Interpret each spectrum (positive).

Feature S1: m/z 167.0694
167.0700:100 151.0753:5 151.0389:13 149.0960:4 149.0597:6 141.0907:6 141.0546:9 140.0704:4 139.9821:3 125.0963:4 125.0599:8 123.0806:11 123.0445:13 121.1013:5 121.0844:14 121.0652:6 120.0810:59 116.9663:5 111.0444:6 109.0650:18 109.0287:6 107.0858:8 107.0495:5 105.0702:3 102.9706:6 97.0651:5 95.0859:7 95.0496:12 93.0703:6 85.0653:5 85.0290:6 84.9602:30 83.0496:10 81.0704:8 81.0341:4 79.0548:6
Neutral losses: H2O to 149.0597, C2H2O to 125.0599, CH2O2 to 121.0652, C2H2O3 to 93.0703. Fragments with one fitting formula: 141.0546 C7H9O3+, 125.0599 C7H9O2+, 123.0445 C7H7O2+, 121.0652 C8H9O+, 111.0444 C6H7O2+, 109.0650 C7H9O+, 109.0287 C6H5O2+, 107.0858 C8H11+, 107.0495 C7H7O+, 105.0702 C8H9+, 97.0651 C6H9O+, 95.0859 C7H11+, 95.0496 C6H7O+, 93.0703 C7H9+, 85.0653 C5H9O+, 85.0290 C4H5O2+, 83.0496 C5H7O+, 81.0704 C6H9+, 81.0341 C5H5O+, 79.0548 C6H7+. Eluted at 0.7 min.

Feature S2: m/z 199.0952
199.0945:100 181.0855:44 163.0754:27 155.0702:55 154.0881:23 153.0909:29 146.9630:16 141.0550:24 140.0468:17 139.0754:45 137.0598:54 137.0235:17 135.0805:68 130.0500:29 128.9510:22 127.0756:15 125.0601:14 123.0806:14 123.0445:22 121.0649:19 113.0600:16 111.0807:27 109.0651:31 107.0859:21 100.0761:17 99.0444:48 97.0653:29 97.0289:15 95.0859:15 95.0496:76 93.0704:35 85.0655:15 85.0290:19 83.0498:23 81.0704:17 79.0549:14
Neutral losses: H2O to 181.0855, 2 H2O to 163.0754, CH2O2 to 153.0909, C2H4O2 to 139.0754. Fragments with one fitting formula: 141.0550 C7H9O3+, 130.0500 C5H8NO3+, 127.0756 C7H11O2+, 125.0601 C7H9O2+, 123.0445 C7H7O2+, 121.0649 C8H9O+, 113.0600 C6H9O2+, 111.0807 C7H11O+, 109.0651 C7H9O+, 107.0859 C8H11+, 99.0444 C5H7O2+, 97.0653 C6H9O+, 97.0289 C5H5O2+, 95.0859 C7H11+, 95.0496 C6H7O+, 93.0704 C7H9+, 85.0655 C5H9O+, 85.0290 C4H5O2+, 83.0498 C5H7O+, 81.0704 C6H9+, 79.0549 C6H7+. Eluted at 0.6 min.

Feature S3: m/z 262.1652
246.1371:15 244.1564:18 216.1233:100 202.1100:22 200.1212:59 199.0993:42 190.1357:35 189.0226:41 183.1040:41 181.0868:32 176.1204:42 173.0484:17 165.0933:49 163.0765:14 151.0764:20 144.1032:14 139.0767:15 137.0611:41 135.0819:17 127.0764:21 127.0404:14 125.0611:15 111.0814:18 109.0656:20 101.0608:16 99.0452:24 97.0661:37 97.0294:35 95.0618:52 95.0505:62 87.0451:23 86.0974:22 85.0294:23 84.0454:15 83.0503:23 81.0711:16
Tentative composition C12H24NO5+. Eluted at 0.6 min.

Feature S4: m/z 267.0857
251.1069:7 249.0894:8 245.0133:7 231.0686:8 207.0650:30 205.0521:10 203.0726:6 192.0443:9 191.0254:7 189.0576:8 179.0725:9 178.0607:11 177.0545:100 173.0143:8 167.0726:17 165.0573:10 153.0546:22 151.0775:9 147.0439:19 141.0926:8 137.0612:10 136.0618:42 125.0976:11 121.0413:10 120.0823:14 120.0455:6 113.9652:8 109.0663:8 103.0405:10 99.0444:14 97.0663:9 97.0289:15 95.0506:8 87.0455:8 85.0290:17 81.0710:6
Neutral losses: C2H4O2 to 207.0650. Fragments with one fitting formula: 153.0546 C8H9O3+, 136.0618 C5H6N5+, 99.0444 C5H7O2+, 97.0289 C5H5O2+, 85.0290 C4H5O2+. Possible markers: 136.0618 (protonated adenine). Eluted at 0.6 min.

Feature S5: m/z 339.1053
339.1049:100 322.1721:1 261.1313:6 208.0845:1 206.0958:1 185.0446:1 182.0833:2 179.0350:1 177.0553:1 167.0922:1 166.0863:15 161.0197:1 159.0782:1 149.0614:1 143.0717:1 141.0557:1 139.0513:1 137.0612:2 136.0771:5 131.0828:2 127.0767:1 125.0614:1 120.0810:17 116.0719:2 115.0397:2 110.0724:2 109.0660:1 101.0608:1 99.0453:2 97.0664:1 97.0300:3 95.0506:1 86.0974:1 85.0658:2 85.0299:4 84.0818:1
Fragments with one fitting formula: 120.0810 C8H10N+, 115.0397 C5H7O3+. Possible markers: 120.0810 (phenylalanine immonium). Eluted at 0.6 min.

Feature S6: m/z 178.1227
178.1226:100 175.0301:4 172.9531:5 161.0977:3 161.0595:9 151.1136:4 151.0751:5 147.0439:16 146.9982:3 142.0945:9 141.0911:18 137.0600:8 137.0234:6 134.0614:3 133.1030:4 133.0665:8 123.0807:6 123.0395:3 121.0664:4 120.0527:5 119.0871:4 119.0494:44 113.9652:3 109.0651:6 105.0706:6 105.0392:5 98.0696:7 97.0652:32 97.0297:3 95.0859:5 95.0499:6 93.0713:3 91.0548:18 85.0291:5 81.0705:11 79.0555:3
Tentative composition C11H16NO+. Estimated probability 0.81. Eluted at 0.7 min.
Peak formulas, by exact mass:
178.1226 = C11H16NO+ precursor
119.0494 = C8H7O+ (C3H9N lost)
109.0651 = C7H9O+ (C4H7N lost)
105.0706 = C8H9+ (C3H7NO lost)
97.0652 = C6H9O+ (C5H7N lost)
95.0859 = C7H11+ (C4H5NO lost)
95.0499 = C6H7O+ (C5H9N lost)
91.0548 = C7H7+ (C4H9NO lost)
81.0705 = C6H9+ (C5H7NO lost)

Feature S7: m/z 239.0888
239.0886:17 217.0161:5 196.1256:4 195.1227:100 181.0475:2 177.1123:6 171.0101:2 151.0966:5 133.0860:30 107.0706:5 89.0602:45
Composition C10H16NaO5+; not identified further. This scan alone may not settle the call. Some main peaks are unassigned, so the spectrum may be mixed. Eluted at 0.6 min.

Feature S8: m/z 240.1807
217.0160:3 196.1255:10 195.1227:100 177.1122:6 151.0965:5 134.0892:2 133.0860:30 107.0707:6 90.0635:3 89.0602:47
[M+NH4]+ of C10H22O5, probably 3,6,9,12-Tetraoxatetradecan-1-ol, CCOCCOCCOCCOCCO. Class: Organooxygen compounds. Estimated probability 0.73. Eluted at 0.6 min.
Candidates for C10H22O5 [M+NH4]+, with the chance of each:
73% 3,6,9,12-Tetraoxatetradecan-1-ol, CCOCCOCCOCCOCCO
27% something else
Peak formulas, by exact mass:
195.1227 = C8H19O5+ (C2H7N lost)
177.1122 = C8H17O4+ (C2H9NO lost)
151.0965 = C6H15O4+ (piece *OCCOCCOCCO)
107.0707 = C4H11O3+ (piece *OCCOCCO)
89.0602 = C4H9O2+

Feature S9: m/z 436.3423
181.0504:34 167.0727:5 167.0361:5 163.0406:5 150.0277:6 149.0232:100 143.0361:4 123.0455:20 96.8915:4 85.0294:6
Ion C26H46NO4+, likely [M+NH4]+ of C26H42O4; structure open. Estimated probability 0.79. Eluted at 0.7 min.
Candidates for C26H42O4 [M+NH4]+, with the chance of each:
10% Dinonyl phthalate, CCCCCCCCCOC(=O)c1ccccc1C(=O)OCCCCCCCCC
3% dinonan-2-yl benzene-1,3-dicarboxylate, CCCCCCCC(C)OC(=O)c1cccc(C(=O)OC(C)CCCCCCC)c1
3% Di(2,6-dimethyl-4-heptyl) phthalate, CC(C)CC(CC(C)C)OC(=O)c1ccccc1C(=O)OC(CC(C)C)CC(C)C
84% something else
Peak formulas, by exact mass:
181.0504 = C9H9O4+
149.0232 = C8H5O3+
85.0294 = C4H5O2+

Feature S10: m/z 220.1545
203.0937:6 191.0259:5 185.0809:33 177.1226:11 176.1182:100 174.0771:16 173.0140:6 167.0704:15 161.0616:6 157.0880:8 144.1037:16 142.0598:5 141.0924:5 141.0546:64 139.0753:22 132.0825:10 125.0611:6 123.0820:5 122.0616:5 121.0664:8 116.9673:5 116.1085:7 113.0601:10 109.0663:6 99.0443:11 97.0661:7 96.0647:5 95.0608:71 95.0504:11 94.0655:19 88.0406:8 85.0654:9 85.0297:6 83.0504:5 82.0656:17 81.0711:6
Tentative composition C10H22NO4+. This scan alone may not settle the call. Some main peaks are unassigned, so the spectrum may be mixed. Eluted at 0.6 min.

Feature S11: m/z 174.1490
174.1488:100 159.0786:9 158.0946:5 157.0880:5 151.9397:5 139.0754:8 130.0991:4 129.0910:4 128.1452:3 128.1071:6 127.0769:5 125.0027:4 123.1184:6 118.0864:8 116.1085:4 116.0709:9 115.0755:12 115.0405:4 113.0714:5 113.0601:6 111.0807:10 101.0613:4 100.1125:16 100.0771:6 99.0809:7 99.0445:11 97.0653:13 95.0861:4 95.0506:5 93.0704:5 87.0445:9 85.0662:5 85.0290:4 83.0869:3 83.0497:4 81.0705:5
Ion C9H20NO2+, likely [M+H]+ of C9H19NO2; structure open. Eluted at 0.7 min.

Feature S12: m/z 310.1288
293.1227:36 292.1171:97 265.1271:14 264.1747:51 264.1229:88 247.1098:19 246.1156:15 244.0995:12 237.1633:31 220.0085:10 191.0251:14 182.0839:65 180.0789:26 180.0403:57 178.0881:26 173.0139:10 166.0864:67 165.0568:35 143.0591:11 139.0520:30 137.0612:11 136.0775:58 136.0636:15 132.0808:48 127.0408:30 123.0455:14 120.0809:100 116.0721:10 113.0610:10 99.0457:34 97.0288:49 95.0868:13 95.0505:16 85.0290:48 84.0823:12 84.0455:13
Neutral losses: CH2O2 to 264.1229. Fragments with one fitting formula: 132.0808 C9H10N+, 120.0809 C8H10N+, 97.0288 C5H5O2+, 85.0290 C4H5O2+. Possible markers: 120.0809 (phenylalanine immonium). Eluted at 0.6 min.

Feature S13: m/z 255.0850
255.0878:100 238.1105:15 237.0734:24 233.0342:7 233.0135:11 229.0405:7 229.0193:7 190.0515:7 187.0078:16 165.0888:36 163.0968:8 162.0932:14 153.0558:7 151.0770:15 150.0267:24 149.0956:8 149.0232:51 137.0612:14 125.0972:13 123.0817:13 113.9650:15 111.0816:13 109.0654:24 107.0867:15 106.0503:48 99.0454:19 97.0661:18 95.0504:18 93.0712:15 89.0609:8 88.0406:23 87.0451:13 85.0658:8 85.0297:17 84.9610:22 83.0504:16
Fragments with one fitting formula: 163.0968 C7H15O4+, 109.0654 C7H9O+, 106.0503 C3H8NO3+. Eluted at 0.6 min.

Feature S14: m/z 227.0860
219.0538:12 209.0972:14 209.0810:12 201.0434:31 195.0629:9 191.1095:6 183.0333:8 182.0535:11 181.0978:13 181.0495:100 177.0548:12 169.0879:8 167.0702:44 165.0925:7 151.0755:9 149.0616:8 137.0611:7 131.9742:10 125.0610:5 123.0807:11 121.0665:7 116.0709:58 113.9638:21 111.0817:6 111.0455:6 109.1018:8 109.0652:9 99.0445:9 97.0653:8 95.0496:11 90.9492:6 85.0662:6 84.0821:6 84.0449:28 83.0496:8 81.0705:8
Fragments with one fitting formula: 116.0709 C5H10NO2+, 109.1018 C8H13+, 109.0652 C7H9O+, 99.0445 C5H7O2+, 97.0653 C6H9O+, 95.0496 C6H7O+, 84.0449 C4H6NO+, 83.0496 C5H7O+, 81.0705 C6H9+. Possible markers: 84.0449 (glutamate or glutamine fragment). Eluted at 0.7 min.

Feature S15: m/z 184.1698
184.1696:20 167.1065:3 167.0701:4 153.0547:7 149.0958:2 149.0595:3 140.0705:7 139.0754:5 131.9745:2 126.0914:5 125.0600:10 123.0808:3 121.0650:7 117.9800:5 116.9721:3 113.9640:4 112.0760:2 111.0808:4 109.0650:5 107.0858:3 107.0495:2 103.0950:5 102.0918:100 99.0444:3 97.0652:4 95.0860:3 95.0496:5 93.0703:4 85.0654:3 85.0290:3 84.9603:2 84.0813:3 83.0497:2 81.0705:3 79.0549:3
Ion C11H22NO+, likely [M+H]+ of C11H21NO; structure open. Estimated probability 0.75. Eluted at 0.7 min.
Peak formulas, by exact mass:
184.1696 = C11H22NO+ precursor
126.0914 = C7H12NO+ (C4H10 lost)
111.0808 = C7H11O+ (C4H11N lost)
102.0918 = C5H12NO+ (C6H10 lost)
97.0652 = C6H9O+ (C5H13N lost)
95.0496 = C6H7O+ (C5H15N lost)
93.0703 = C7H9+ (C4H13NO lost)

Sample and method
Listed for the study as a whole: Homo sapiens, environmental samples
MS platform: Orbitrap (Q-Exactive)
Preparation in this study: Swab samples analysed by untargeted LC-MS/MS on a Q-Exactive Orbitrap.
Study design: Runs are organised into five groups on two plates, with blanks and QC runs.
This injection: material: swab
